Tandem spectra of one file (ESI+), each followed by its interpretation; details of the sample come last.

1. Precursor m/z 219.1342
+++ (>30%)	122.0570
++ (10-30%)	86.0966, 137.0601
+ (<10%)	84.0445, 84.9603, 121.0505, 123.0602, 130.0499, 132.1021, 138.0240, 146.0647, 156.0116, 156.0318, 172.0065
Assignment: Ion C9H19N2O4+, likely [M+H]+ of C9H18N2O4; structure open. Class: Carboxylic acids and derivatives. This scan alone may not settle the call. (p = 0.92). Retention time: 1.2 min.
Ranked candidates for C9H18N2O4 [M+H]+: Serylleucine, CC(C)CC(NC(=O)C(N)CO)C(=O)O, p=0.16; something else, p=0.84
Peak formulas, by exact mass: 137.0601 = C8H9O2+ (loss of CH10N2O2); 130.0499 = C5H8NO3+ (loss of C4H11NO); 121.0505 = C4H9O4+ (loss of C5H10N2); 86.0966 = C5H12N+

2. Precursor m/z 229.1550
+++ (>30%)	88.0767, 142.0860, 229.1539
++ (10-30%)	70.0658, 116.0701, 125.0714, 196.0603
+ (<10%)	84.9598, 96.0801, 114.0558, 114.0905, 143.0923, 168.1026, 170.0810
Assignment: Ion formula probably C11H21N2O3+. This scan alone may not settle the call. (p = 0.89). Retention time: 0.4 min.
Ranked candidates: Tmap, CC(C(=O)N1CCCC1C(=O)[O-])[N+](C)(C)C as [M]+, p=0.30; C[N+](C)(C)CCC(=O)N1CCCC1C(=O)O as [M]+ (in silico), p=0.04; something else, p=0.66
Peak formulas, by exact mass: 229.1539 = C11H21N2O3+ precursor; 170.0810 = C8H12NO3+ (loss of C3H9N); 168.1026 = C9H14NO2+ (loss of C2H7NO); 142.0860 = C7H12NO2+ (loss of C4H9NO); 125.0714 = C6H9N2O+; 116.0701 = C5H10NO2+; 114.0905 = C6H12NO+; 114.0558 = C5H8NO2+; 96.0801 = C6H10N+; 88.0767 = C4H10NO+; 70.0658 = C4H8N+

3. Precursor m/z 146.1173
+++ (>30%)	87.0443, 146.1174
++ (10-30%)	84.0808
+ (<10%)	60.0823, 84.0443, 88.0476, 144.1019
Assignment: Tentatively Acetylcholine, CC(=O)OCC[N+](C)(C)C (C7H16NO2, [M]+). (p = 0.57). Retention time: 0.3 min.
Ranked candidates for C7H16NO2 [M]+: Acetylcholine, CC(=O)OCC[N+](C)(C)C, p=0.57; Deoxycarnitine, C[N+](C)(C)CCCC(=O)O, p=0.09; something else, p=0.34
Peak formulas, by exact mass: 146.1174 = C7H16NO2+ precursor; 87.0443 = C4H7O2+ (loss of C3H9N); 84.0808 = C5H10N+ (loss of C2H6O2); 84.0443 = C4H6NO+ (loss of C3H10O)

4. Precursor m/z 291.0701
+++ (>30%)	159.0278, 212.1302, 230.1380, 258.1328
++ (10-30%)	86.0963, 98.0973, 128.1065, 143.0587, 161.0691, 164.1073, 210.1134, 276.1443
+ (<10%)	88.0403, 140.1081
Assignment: The ion is C10H12N4NaO5+. Much of the strong signal is not assigned to this ion. Retention time: 0.6 min.

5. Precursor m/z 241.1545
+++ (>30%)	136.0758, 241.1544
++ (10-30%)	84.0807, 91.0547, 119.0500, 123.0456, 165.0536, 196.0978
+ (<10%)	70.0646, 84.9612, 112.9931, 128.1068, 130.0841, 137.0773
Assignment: The ion is C12H21N2O3+. This scan alone may not settle the call. (p = 0.97). Retention time: 0.8 min.
Peak formulas, by exact mass: 241.1544 = C12H21N2O3+ precursor; 196.0978 = C10H14NO3+ (loss of C2H7N); 136.0758 = C8H10NO+; 128.1068 = C7H14NO+; 119.0500 = C8H7O+; 91.0547 = C7H7+; 84.0807 = C5H10N+; 70.0646 = C4H8N+

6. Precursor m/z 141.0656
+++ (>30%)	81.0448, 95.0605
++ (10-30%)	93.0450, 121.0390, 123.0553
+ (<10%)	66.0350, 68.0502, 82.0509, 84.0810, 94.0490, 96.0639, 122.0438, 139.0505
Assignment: Tentatively imidazole propionate, O=C(O)CCc1c[nH]cn1 (C6H8N2O2, [M+H]+). (p = 0.69). Retention time: 0.3 min.
Ranked candidates for C6H8N2O2 [M+H]+: imidazole propionate, O=C(O)CCc1c[nH]cn1, p=0.69; something else, p=0.31
Peak formulas, by exact mass: 123.0553 = C6H7N2O+ (loss of H2O); 95.0605 = C5H7N2+ (loss of CH2O2); 93.0450 = C5H5N2+ (loss of CH4O2); 81.0448 = C4H5N2+ (loss of C2H4O2)

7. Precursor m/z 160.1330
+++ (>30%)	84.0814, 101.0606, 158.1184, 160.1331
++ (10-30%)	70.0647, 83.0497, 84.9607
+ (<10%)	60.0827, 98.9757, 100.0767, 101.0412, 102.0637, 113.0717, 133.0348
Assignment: The ion is C8H18NO2+. This scan alone may not settle the call. (p = 0.98). Retention time: 0.3 min.
Peak formulas, by exact mass: 160.1331 = C8H18NO2+ precursor; 101.0606 = C5H9O2+ (loss of C3H9N); 84.0814 = C5H10N+ (loss of C3H8O2); 83.0497 = C5H7O+ (loss of C3H11NO); 70.0647 = C4H8N+ (loss of C4H10O2)

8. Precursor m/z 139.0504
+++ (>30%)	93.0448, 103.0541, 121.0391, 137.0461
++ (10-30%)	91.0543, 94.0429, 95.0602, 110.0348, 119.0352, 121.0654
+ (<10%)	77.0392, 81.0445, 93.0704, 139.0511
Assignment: Likely Urocanic acid, O=C(O)C=Cc1cnc[nH]1 (C6H6N2O2, [M+H]+). Retention time: 0.4 min.

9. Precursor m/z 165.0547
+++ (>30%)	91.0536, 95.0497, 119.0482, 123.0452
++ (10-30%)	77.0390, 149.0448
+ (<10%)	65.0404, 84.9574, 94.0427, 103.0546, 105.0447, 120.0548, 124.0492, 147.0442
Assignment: Ion formula probably C9H9O3+. This scan alone may not settle the call. (p = 0.77). Retention time: 0.3 min.
Peak formulas, by exact mass: 147.0442 = C9H7O2+ (loss of H2O); 119.0482 = C8H7O+ (loss of CH2O2); 103.0546 = C8H7+ (loss of CH2O3); 95.0497 = C6H7O+ (loss of C3H2O2); 91.0536 = C7H7+ (loss of C2H2O3); 77.0390 = C6H5+ (loss of C3H4O3)

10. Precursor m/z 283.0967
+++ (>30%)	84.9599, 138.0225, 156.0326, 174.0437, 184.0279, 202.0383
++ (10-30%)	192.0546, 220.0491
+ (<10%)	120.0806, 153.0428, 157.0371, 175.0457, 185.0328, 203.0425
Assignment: Probably not a sample metabolite as such: calcium adduct ion, CaC11H19N2O4+. (p = 0.78). Retention time: 1.3 min.

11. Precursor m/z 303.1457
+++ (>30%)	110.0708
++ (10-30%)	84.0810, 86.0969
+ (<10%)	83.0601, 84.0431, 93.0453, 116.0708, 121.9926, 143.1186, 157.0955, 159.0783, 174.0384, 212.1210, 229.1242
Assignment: Ion formula probably C15H19N4O3+. (p = 0.52). Retention time: 0.8 min.
Ranked candidates for C15H18N4O3 [M+H]+: Histidinyl-Phenylalanine, NC(Cc1cnc[nH]1)C(=O)NC(Cc1ccccc1)C(=O)O, p=0.39; something else, p=0.61
Peak formulas, by exact mass: 143.1186 = C7H15N2O+; 116.0708 = C5H10NO2+; 110.0708 = C5H8N3+; 93.0453 = C5H5N2+; 86.0969 = C5H12N+; 84.0810 = C5H10N+; 83.0601 = C4H7N2+

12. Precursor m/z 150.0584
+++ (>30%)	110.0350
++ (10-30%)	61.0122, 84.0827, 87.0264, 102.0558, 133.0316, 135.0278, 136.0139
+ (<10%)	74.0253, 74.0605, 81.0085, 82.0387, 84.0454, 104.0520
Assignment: The ion is C5H12NO2S+. This scan alone may not settle the call. Much of the strong signal is not assigned to this ion. Retention time: 0.4 min.

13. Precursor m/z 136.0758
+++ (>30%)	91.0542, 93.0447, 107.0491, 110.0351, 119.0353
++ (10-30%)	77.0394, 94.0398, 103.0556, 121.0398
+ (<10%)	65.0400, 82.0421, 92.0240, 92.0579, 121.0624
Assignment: The ion is C8H10NO+. This scan alone may not settle the call. Retention time: 0.3 min.

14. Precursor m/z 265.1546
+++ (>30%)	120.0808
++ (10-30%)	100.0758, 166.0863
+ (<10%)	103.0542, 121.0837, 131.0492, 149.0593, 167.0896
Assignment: [M+H]+ of C14H20N2O3; a weak lead is 2-(5-aminopentanoylamino)-3-phenylpropanoic acid, NCCCCC(=O)NC(Cc1ccccc1)C(=O)O or something close to it. Class: Carboxylic acids and derivatives. (p = 0.52). Retention time: 1.2 min.
Ranked candidates for C14H20N2O3 [M+H]+: 2-(5-aminopentanoylamino)-3-phenylpropanoic acid, NCCCCC(=O)NC(Cc1ccccc1)C(=O)O, p=0.24; 2-(4-aminopentanoylamino)-3-phenylpropanoic acid, CC(N)CCC(=O)NC(Cc1ccccc1)C(=O)O, p=0.11; 2-[(4-amino-2-methylbutanoyl)amino]-3-phenylpropanoic acid, CC(CCN)C(=O)NC(Cc1ccccc1)C(=O)O, p=0.04; something else, p=0.61
Peak formulas, by exact mass: 166.0863 = C9H12NO2+ (loss of C5H9NO); 120.0808 = C8H10N+; 103.0542 = C8H7+; 100.0758 = C5H10NO+

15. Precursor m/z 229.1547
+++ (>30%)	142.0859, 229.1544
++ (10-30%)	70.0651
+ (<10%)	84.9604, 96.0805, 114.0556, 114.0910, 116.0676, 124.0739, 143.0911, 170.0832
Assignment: Tentatively Tmap, CC(C(=O)N1CCCC1C(=O)[O-])[N+](C)(C)C (C11H21N2O3, [M]+). (p = 0.68). Retention time: 1.0 min.
Ranked candidates: Tmap, CC(C(=O)N1CCCC1C(=O)[O-])[N+](C)(C)C as [M]+, p=0.68; C[N+](C)(C)CCC(=O)N1CCCC1C(=O)O as [M]+ (in silico), p=0.03; something else, p=0.29
Peak formulas, by exact mass: 229.1544 = C11H21N2O3+ precursor; 142.0859 = C7H12NO2+ (loss of C4H9NO); 114.0910 = C6H12NO+; 114.0556 = C5H8NO2+; 96.0805 = C6H10N+; 70.0651 = C4H8N+

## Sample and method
Organism: Acinonyx jubatus
Instrument: maXis
Study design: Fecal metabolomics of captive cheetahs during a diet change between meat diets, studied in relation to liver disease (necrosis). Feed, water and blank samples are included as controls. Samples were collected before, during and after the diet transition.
Method: C18 positive ESI maXis
Material: feces
Health: healthy
Project: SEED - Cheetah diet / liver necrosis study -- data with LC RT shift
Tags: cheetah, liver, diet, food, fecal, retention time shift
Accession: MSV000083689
